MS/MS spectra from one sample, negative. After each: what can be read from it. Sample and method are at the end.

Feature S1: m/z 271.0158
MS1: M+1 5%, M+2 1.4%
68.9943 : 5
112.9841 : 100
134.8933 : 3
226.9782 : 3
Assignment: Reads as inorganic or metal-containing ion. Confidence 0.80. tR 26.0 min. Collision energy 21.5.

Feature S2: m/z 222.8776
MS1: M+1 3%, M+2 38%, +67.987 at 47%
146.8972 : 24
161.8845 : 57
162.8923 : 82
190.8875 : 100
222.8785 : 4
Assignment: Reads as inorganic or metal-containing ion. Confidence 0.80. tR 26.0 min. Collision energy 21.5.

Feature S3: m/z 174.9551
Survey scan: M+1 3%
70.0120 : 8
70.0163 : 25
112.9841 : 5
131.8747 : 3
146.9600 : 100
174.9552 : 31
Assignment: Reads as inorganic or metal-containing ion. This scan alone may not settle the call. Confidence 0.78. tR 26.0 min. Collision energy 21.5.

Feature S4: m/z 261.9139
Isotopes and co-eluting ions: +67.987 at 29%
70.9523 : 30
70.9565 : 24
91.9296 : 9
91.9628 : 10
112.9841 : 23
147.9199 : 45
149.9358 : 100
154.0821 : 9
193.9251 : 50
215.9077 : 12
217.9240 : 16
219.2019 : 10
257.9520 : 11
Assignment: Reads as inorganic or metal-containing ion. Confidence 0.80. tR 26.0 min. Collision energy 21.5.

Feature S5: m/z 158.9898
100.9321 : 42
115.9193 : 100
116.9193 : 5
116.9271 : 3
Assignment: Reads as inorganic or metal-containing ion. Confidence 0.80. The spectrum may be mixed. tR 26.0 min. Collision energy 21.5.

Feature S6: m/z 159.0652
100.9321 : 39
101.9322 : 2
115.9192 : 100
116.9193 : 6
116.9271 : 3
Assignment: Reads as inorganic or metal-containing ion. Confidence 0.80. The spectrum may be mixed. tR 26.0 min. Collision energy 21.5.

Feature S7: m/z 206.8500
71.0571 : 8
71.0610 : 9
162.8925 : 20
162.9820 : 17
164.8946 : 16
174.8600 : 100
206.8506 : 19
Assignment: Reads as inorganic or metal-containing ion. Confidence 0.80. The spectrum may be mixed. tR 26.0 min. Collision energy 21.5.

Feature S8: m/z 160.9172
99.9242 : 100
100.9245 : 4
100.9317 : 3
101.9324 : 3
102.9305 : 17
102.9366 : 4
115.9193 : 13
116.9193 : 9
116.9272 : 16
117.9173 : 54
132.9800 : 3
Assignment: Reads as inorganic or metal-containing ion. Confidence 0.80. The spectrum may be mixed. tR 26.1 min. Collision energy 21.5.

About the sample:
Sample origin: Solanum lycopersicum
Instrument: Thermo Q Exactive Plus Orbitrap
Method: C30 reversed phase, negative mode
Extract: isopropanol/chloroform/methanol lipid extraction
Material: roots
Strain: Moneymaker
Treatment: control (no waterlogging)
Study: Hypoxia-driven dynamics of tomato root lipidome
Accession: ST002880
